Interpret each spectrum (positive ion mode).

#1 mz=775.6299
184.0731;100 = C5H15NO4P+
86.0963;32 = C5H12N+
124.9996;23 = C2H6O4P+
60.0809;7 = C3H10N+
98.9840;5 = H4O4P+
71.0729;4
104.1069;3
185.0767;3
Call: Likely the lipid SM 38:1;O3 (C43H88N2O7P, [M]+). Observed at 264 s.

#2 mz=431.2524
431.2533;100 = precursor
112.9996;24
169.0257;24
167.0702;10 = C9H11O3+
191.0076;5 = C4H9NaO5P+
184.0731;5
81.0700;4 = C6H9+
95.0859;3 = C7H11+
61.0713;3
57.0701;3 = C4H9+
Call: Tentative composition C20H41NaO6P+. Observed at 268 s.
Ranked candidates for C20H41O6P [M+Na]+: CCCCCCCCCCCCCCCC1OCC(COP(=O)(O)OC)O1 (in silico), p=17% | none of these, p=83%

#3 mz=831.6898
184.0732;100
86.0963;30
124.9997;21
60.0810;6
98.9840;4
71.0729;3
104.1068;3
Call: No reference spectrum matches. No confident formula. Small ions: 86.0963 C5H12N+, 60.0810 C3H10N+. Observed at 273 s.

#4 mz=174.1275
174.1274;100 = precursor
132.0806;25 = C9H10N+ (loss of C3H6)
118.0649;12 = C8H8N+ (loss of C4H8)
146.0961;9 = C10H12N+ (loss of C2H4)
159.1042;8 = C11H13N+•
115.0752;8
144.0811;7 = C10H10N+ (loss of C2H6)
145.0887;6 = C10H11N+•
86.0963;6 = C5H12N+ (loss of C7H4)
158.0963;5 = C11H12N+ (loss of CH4)
128.1068;4
111.0550;4
147.0660;4
146.0596;4
89.0415;4
130.0651;3 = C9H8N+ (loss of C3H8)
131.0725;3 = C9H9N+•
106.0646;3 = C7H8N+ (loss of C5H8)
Call: [M+H]+ of C12H15N; best candidate, uncertain: 2,2,4-Trimethyl-1,2-dihydroquinoline, CC1=CC(C)(C)Nc2ccccc21. Observed at 274 s.
Ranked candidates for C12H15N [M+H]+: 2,2,4-Trimethyl-1,2-dihydroquinoline, CC1=CC(C)(C)Nc2ccccc21, p=56% | 2,3-dimethyl-2,3-dihydro-1H-1-benzazepine, CC1C=Cc2ccccc2NC1C, p=4% | none of these, p=40%

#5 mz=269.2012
184.0993;100 = C12H12N2+•
185.1072;30 = C12H13N2+ (loss of C6H12)
269.2003;26 = precursor
137.0455;10
251.2003;8
136.0617;6
93.0572;4
57.0701;4
212.1268;3
Call: Likely 6PPD, CC(C)CC(C)Nc1ccc(Nc2ccccc2)cc1 (C18H24N2, [M+H]+). Observed at 276 s.
Ranked candidates for C18H24N2 [M+H]+: 6PPD, CC(C)CC(C)Nc1ccc(Nc2ccccc2)cc1, p=83% | none of these, p=17%

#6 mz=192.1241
192.1241;100 = precursor
123.9643;64
146.0963;55
146.9799;51
151.0976;48 = C7H11N4+ (loss of C2H3N)
110.0712;44 = C5H8N3+ (loss of C4H6N2)
146.0598;34
120.0808;30
111.0791;28
150.1024;28 = C8H12N3+ (loss of CH2N2)
112.0868;27 = C5H10N3+ (loss of C4H4N2)
175.0976;27 = C9H11N4+ (loss of NH3)
109.0759;26 = C6H9N2+ (loss of C3H5N3)
105.9536;23
149.0820;21 = C7H9N4+ (loss of C2H5N)
134.0710;21 = C7H8N3+ (loss of C2H6N2)
68.0495;17 = C4H6N+
124.0869;17 = C6H10N3+ (loss of C3H4N2)
Call: Tentative composition C9H14N5+. Observed at 278 s.

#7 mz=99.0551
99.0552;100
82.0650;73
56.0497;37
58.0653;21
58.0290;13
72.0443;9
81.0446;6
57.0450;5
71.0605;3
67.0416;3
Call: Likely formula C4H6N2O ([M+H]+, ion C4H7N2O+). Observed at 280 s.

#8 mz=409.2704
112.9996;100 = CH6O4P+
169.0258;81 = C4H10O5P+
97.1011;11 = C7H13+
57.0337;10 = C3H5O+
69.0699;9 = C5H9+
83.0854;8 = C6H11+
57.0701;8 = C4H9+
55.0545;6 = C4H7+
71.0855;5 = C5H11+
184.0731;5
95.0854;5 = C7H11+
111.1167;4 = C8H15+
81.0698;4
85.1010;3
Call: Likely formula C20H41O6P ([M+H]+, ion C20H42O6P+). Observed at 280 s.
Ranked candidates for C20H41O6P [M+H]+: CCCCCCCCCCCCCCCC1OCC(COP(=O)(O)OC)O1 (in silico), p=19% | none of these, p=81%

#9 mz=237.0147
237.0149;100 = precursor
177.0115;68 = C8H5N2OS+ (loss of C2H4S)
61.0108;48 = C2H5S+
152.0163;24 = C7H6NOS+ (loss of C3H3NS)
86.0058;11 = C3H4NS+
191.0278;4 = C9H7N2OS+ (loss of CH2S)
Call: [M+H]+ of C10H8N2OS2; best candidate, uncertain: 2-(4,5-dihydro-1,3-thiazol-2-yl)-1,3-benzothiazol-6-ol, Oc1ccc2nc(C3=NCCS3)sc2c1. Observed at 281 s.
Ranked candidates for C10H8N2OS2 [M+H]+: 2-(4,5-dihydro-1,3-thiazol-2-yl)-1,3-benzothiazol-6-ol, Oc1ccc2nc(C3=NCCS3)sc2c1, p=54% | none of these, p=46%

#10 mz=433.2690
433.2680;100 = precursor
112.9995;16
169.0256;14
134.9822;3 = CH5NaO4P+
339.2863;3 = C19H40NaO3+ (loss of CH3O3P)
55.0543;3 = C4H7+
55.0039;2
53.9038;2
Call: Tentative composition C20H43NaO6P+. This ion alone may not settle the call. Observed at 283 s.

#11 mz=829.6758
184.0731;100 = C5H15NO4P+
86.0963;31 = C5H12N+
124.9996;24 = C2H6O4P+
60.0810;6 = C3H10N+
71.0729;4
98.9840;4
264.2682;4
104.1068;3
Call: Tentative composition C47H94N2O7P+. Observed at 284 s.

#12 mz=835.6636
86.0963;100 = C5H12N+
146.9814;44 = C2H5NaO4P+
776.5917;43 = C44H84NNaO6P+ (loss of C3H9N)
652.5993;42 = C42H79NNaO2+
835.6652;25 = precursor
71.0729;18
184.0732;17
67.0542;7 = C5H7+
81.0697;3
69.0700;3
Call: Likely formula C47H93N2O6P ([M+Na]+, ion C47H93N2NaO6P+). Observed at 284 s.

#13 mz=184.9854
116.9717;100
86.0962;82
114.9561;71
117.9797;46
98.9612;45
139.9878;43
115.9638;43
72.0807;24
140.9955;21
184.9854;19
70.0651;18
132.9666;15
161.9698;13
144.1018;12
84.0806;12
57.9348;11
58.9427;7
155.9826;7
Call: Reads as inorganic or metal-containing ion. Observed at 286 s.

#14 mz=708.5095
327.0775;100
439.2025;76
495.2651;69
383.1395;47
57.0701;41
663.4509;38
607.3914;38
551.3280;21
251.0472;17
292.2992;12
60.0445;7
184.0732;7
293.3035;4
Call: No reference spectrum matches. No confident formula. Neutral losses: C2H7N to 663.4509. Small ions: 60.0445 C2H6NO+, 57.0701 C4H9+. Observed at 288 s.

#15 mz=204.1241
204.1242;100 = precursor
85.0283;46
163.0976;42 = C8H11N4+ (loss of C2H3N)
122.0711;29 = C6H8N3+ (loss of C4H6N2)
136.0868;22 = C7H10N3+ (loss of C3H4N2)
187.0979;20 = C10H11N4+ (loss of NH3)
95.0602;18 = C5H7N2+
110.0710;17 = C5H8N3+ (loss of C5H6N2)
84.0444;16
162.1028;16 = C9H12N3+ (loss of CH2N2)
126.0550;14
81.0446;14 = C4H5N2+
161.0819;13 = C8H9N4+ (loss of C2H5N)
146.0712;12 = C8H8N3+ (loss of C2H6N2)
138.0551;12
68.0495;12 = C4H6N+
121.0763;12 = C7H9N2+ (loss of C3H5N3)
118.0860;12
Call: Tentative composition C10H14N5+. Observed at 288 s.

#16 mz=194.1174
194.1176;100 = precursor
135.0439;72 = C8H7O2+ (loss of C3H9N)
58.0653;21 = C3H8N+
136.0868;16
107.0490;12 = C7H7O+ (loss of C4H9NO)
111.0916;11
112.0868;10
153.1130;10
98.0963;10 = C6H12N+ (loss of C5H4O2)
110.0711;9
151.0975;8
70.0651;8 = C4H8N+
177.1133;8
95.0603;5
109.0761;5
83.0604;5
56.0497;4 = C3H6N+
68.0495;4 = C4H6N+
Call: Likely formula C11H15NO2 ([M+H]+, ion C11H16NO2+). Observed at 289 s.

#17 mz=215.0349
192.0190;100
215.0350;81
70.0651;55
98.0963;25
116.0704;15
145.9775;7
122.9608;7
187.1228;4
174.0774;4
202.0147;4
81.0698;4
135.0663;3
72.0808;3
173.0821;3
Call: Probably not a sample metabolite as such: iron adduct ion, FeC6H13N3O2+. Observed at 292 s.

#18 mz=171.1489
171.1488;100 = precursor
72.0443;92 = C3H6NO+ (loss of C6H13N)
89.0708;85 = C3H9N2O+ (loss of C6H10)
84.0443;25 = C4H6NO+ (loss of C5H13N)
83.0854;21 = C6H11+ (loss of C3H8N2O)
55.0545;19 = C4H7+
130.0497;18
113.1071;14 = C6H13N2+ (loss of C3H6O)
154.1337;9
100.1119;9 = C6H14N+ (loss of C3H5NO)
72.0808;9 = C4H10N+ (loss of C5H9NO)
93.0577;5
94.0603;5
111.0916;5 = C6H11N2+ (loss of C3H8O)
59.0606;4
92.0494;3
70.0652;3
93.0518;3
Call: Likely formula C9H18N2O ([M+H]+, ion C9H19N2O+). Observed at 293 s.
Ranked candidates for C9H18N2O [M+H]+: 3-Cyclohexyl-1,1-dimethylurea, CN(C)C(=O)NC1CCCCC1, p=27% | none of these, p=73%

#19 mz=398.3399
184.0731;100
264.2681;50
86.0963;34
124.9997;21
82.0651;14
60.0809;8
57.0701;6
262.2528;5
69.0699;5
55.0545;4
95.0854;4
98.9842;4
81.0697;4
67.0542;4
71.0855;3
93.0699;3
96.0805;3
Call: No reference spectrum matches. No confident formula. Small ions: 86.0963 C5H12N+, 82.0651 C5H8N+, 60.0809 C3H10N+, 57.0701 C4H9+. Observed at 293 s.

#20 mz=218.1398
200.1278;100
218.1399;86 = precursor
136.0863;21 = C7H10N3+ (loss of C4H6N2)
109.0760;20 = C6H9N2+
177.1133;19
201.1136;17 = C11H13N4+ (loss of NH3)
95.0603;15 = C5H7N2+
175.0975;14 = C9H11N4+ (loss of C2H5N)
56.0497;14 = C3H6N+
70.0650;14 = C4H8N+
97.0757;12 = C5H9N2+
84.0805;12 = C5H10N+
160.0871;12 = C9H10N3+ (loss of C2H6N2)
176.1182;12 = C10H14N3+ (loss of CH2N2)
134.0709;12 = C7H8N3+ (loss of C4H8N2)
107.0603;7 = C6H7N2+
83.0602;6 = C4H7N2+
110.0710;6 = C5H8N3+
Call: Likely formula C11H15N5 ([M+H]+, ion C11H16N5+). This scan alone may not settle the call. Observed at 293 s.

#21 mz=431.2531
431.2523;100 = precursor
167.0703;18 = C9H11O3+
169.0258;18
112.9996;17
61.0432;4
380.4515;3
263.2364;3 = C18H31O+
135.1424;3
105.0598;3
Call: Tentative composition C20H41NaO6P+. This scan alone may not settle the call. Observed at 296 s.
Ranked candidates for C20H41O6P [M+Na]+: CCCCCCCCCCCCCCCC1OCC(COP(=O)(O)OC)O1 (in silico), p=11% | none of these, p=89%

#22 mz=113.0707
83.0602;100 = C4H7N2+ (loss of CH2O)
69.0335;41 = C4H5O+ (loss of CH4N2)
96.0806;33
70.0651;32 = C4H8N+ (loss of HNCO)
113.0707;30 = precursor
54.0341;20 = C3H4N+ (loss of C2H5NO)
70.0287;20 = C3H4NO+ (loss of C2H5N)
96.0079;14
81.0446;11 = C4H5N2+ (loss of CH4O)
60.0446;8 = C2H6NO+ (loss of C3H3N)
56.0497;6 = C3H6N+ (loss of C2H3NO)
72.0808;6
95.0602;6 = C5H7N2+ (loss of H2O)
58.0653;5 = C3H8N+ (loss of C2HNO)
68.0495;4
96.0442;3
85.0758;3
71.0604;3
Call: Likely formula C5H8N2O ([M+H]+, ion C5H9N2O+). Observed at 297 s.
Ranked candidates for C5H8N2O [M+H]+: 2H-pyrimidin-1-ylmethanol, OCN1C=CC=NC1, p=13% | none of these, p=87%

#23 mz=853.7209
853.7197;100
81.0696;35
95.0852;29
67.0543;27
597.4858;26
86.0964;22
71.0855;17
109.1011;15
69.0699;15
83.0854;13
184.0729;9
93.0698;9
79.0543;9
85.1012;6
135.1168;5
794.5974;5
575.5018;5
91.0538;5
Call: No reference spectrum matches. No confident formula. Small ions: 135.1168 C10H15+, 109.1011 C8H13+, 95.0852 C7H11+, 93.0698 C7H9+, 91.0538 C7H7+, 86.0964 C5H12N+, 85.1012 C6H13+, 83.0854 C6H11+, 81.0696 C6H9+, 79.0543 C6H7+, 71.0855 C5H11+, 69.0699 C5H9+, 67.0543 C5H7+. Observed at 297 s.

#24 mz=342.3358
283.2626;100 = C18H35O2+ (loss of C3H9N)
342.3363;67 = precursor
57.0701;13 = C4H9+
71.0855;7 = C5H11+
67.0543;4 = C5H7+
95.0854;4
Call: Likely hexadecanoylcholine, CCCCCCCCCCCCCCCC(=O)OCC[N+](C)(C)C or a close isomer (C21H44NO2, [M]+). Observed at 298 s.
Ranked candidates for C21H44NO2 [M]+: hexadecanoylcholine, CCCCCCCCCCCCCCCC(=O)OCC[N+](C)(C)C, p=71% | none of these, p=29%

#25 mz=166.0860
120.0806;100 = C8H10N+ phenylalanine immonium
124.0868;55
123.0915;9
125.0819;9
166.0851;8 = precursor
83.0603;7
103.0541;6 = C8H7+ (loss of CH5NO2)
109.0759;6
97.0760;5
84.0807;5 = C5H10N+ (loss of C4H2O2)
125.0707;4
70.0651;4 = C4H8N+ (loss of C5H4O2)
107.0603;4
149.1071;4
82.0651;4
84.0443;3
111.0916;3
131.0491;3
Call: Likely Phenylalanine, NC(Cc1ccccc1)C(=O)O (C9H11NO2, [M+H]+). Observed at 300 s.
Ranked candidates for C9H11NO2 [M+H]+: Phenylalanine, NC(Cc1ccccc1)C(=O)O, p=87% | none of these, p=13%

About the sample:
MS platform: Q Exactive
Sample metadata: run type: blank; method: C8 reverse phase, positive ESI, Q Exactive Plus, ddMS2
Study: Mice GIMap Stomach Positive
